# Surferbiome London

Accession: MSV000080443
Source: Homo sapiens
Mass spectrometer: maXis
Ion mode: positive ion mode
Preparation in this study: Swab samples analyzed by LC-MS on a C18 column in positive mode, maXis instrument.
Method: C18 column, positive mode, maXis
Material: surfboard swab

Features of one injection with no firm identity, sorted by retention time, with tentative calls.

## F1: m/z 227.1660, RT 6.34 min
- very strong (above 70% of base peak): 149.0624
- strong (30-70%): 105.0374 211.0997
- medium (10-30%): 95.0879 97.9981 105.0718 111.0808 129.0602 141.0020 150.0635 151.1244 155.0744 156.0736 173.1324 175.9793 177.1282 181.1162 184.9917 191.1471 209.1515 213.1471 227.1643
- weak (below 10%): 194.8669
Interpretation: Tentative composition C13H23O3+. The call may need more than this one scan. Much of the strong signal is not assigned to this ion.

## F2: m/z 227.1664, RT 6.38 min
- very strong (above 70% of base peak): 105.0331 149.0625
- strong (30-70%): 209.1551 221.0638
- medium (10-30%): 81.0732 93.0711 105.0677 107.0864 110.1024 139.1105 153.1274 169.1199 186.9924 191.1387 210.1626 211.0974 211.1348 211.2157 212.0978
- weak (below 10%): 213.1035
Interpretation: Neutral losses: H2O to 209.1551. Formula: undetermined. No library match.

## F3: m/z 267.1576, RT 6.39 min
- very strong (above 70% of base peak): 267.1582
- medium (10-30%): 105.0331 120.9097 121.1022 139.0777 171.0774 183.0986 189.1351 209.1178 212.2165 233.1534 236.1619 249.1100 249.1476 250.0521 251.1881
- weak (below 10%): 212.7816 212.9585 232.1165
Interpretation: Tentative composition C15H23O4+. A better scan would help confirm this.

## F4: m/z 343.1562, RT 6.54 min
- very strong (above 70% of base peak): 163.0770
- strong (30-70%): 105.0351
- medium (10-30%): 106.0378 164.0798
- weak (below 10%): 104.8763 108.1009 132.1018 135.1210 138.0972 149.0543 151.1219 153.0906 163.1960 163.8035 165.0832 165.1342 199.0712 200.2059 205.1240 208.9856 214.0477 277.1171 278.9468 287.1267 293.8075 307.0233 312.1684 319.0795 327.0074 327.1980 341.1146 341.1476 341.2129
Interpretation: Tentative composition C20H23O5+. Much of the strong signal is not assigned to this ion.

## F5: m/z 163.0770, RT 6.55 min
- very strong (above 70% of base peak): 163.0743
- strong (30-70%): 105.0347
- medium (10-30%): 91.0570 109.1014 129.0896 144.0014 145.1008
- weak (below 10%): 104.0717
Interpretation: Neutral losses: H2S to 129.0896. Formula: undetermined. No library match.

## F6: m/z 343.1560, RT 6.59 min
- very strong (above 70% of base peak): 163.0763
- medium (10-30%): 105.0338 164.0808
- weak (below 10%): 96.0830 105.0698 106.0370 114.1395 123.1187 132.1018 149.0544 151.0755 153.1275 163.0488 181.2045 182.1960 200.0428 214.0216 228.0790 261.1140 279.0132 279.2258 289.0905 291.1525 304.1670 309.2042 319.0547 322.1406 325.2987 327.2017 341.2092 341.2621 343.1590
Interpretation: Tentative composition C20H23O5+.

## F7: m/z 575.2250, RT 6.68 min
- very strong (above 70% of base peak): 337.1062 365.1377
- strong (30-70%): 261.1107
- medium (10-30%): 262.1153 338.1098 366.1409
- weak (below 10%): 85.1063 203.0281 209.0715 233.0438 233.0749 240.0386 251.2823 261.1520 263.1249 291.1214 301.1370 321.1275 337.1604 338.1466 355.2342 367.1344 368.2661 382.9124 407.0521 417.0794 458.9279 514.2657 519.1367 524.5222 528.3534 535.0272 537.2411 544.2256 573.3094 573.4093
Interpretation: C31H36NaO9+; most likely C31H36O9 as [M+Na]+. No structure assigned.
Peak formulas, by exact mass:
m/z 233.0438 C12H9O5+
m/z 261.1107 C15H17O4+
m/z 263.1249 C13H20NaO4+
m/z 291.1214 C16H19O5+
m/z 321.1275 C15H22NaO6+
m/z 337.1062 C20H17O5+
m/z 337.1604 C16H26NaO6+
m/z 365.1377 C22H21O5+
m/z 367.1344 C16H24NaO8+

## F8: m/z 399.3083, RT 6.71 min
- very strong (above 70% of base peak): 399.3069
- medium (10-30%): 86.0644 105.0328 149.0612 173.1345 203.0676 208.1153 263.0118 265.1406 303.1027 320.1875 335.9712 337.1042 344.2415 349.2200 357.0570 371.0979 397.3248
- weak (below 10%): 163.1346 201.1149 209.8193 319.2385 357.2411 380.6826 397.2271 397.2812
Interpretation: The ion is C21H44NaO5+. This ion alone may not settle the call. Much of the strong signal is not assigned to this ion.
